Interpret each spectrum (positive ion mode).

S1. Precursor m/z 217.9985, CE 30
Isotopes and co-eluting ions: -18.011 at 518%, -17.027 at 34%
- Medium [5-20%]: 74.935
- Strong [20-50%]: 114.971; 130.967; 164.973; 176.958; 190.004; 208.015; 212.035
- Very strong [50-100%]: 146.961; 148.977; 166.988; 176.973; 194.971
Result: Reads as inorganic or metal-containing ion. (p = 0.80). Observed at 25.1 min.

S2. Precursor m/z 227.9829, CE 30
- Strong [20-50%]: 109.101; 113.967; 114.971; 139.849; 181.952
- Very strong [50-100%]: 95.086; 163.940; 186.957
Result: Reads as inorganic or metal-containing ion. (p = 0.80) The spectrum may be mixed. Observed at 25.1 min.

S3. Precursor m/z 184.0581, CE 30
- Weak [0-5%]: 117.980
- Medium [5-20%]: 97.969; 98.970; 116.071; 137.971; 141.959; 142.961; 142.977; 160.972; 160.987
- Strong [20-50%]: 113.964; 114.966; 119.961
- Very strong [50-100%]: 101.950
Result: Reads as inorganic or metal-containing ion. (p = 0.80) The spectrum may be mixed. Observed at 25.1 min.

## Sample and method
Instrument: Thermo Q Exactive Orbitrap
Run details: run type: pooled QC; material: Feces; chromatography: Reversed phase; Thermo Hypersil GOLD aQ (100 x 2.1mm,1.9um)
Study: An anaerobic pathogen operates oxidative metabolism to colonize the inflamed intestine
